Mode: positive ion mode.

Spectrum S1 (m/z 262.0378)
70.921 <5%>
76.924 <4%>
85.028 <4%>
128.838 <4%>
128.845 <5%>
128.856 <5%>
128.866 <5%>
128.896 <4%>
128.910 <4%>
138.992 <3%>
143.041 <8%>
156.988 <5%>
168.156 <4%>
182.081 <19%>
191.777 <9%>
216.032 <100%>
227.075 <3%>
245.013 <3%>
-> [M+H]+ of C9H11NO6S; best candidate, uncertain: tyrosine O-sulfate, NC(Cc1ccc(OS(=O)(=O)O)cc1)C(=O)O. This scan alone may not settle the call. Retention time: 1.1 min.
Candidates for C9H11NO6S [M+H]+, with the chance of each: tyrosine O-sulfate, NC(Cc1ccc(OS(=O)(=O)O)cc1)C(=O)O (50%); not listed (50%)
Peak formulas, by exact mass: 182.081 = C9H12NO3+ (SO3 lost); 216.032 = C8H10NO4S+ (CH2O2 lost)

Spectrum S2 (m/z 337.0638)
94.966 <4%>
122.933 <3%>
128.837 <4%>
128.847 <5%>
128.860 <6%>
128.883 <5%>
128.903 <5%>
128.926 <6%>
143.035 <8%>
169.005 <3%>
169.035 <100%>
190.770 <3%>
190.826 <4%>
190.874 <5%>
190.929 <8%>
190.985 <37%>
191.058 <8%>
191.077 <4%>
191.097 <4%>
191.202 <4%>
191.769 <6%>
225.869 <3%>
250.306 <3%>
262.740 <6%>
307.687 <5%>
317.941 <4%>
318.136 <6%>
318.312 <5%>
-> [2M+H]+ of C5H4N4O3; best candidate, uncertain: Uric acid, O=c1[nH]c(=O)c2[nH]c(O)nc2[nH]1. This ion alone may not settle the call. Retention time: 1.3 min.
Peak formulas, by exact mass: 169.035 = C5H5N4O3+

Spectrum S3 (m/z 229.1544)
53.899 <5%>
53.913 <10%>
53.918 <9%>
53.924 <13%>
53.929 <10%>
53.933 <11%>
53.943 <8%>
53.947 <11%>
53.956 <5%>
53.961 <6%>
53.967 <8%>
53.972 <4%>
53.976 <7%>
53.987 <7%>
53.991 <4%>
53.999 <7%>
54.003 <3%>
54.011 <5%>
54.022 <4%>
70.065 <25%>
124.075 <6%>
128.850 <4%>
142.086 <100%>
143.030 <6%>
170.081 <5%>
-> Ion C11H21N2O3+, likely [M+H]+ of C11H20N2O3; structure open. Likely class: Carboxylic acids and derivatives. Retention time: 1.5 min.
Peak formulas, by exact mass: 70.065 = C4H8N+; 124.075 = C7H10NO+; 142.086 = C7H12NO2+ (C4H9NO lost); 170.081 = C8H12NO3+ (C3H9N lost)

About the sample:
Species: Homo sapiens
Acquired on: LTQ Orbitrap
Method: positive ionization, DDA, LTQ Orbitrap
Time: 120 min
Treatment: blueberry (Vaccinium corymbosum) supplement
Material: urine
Project: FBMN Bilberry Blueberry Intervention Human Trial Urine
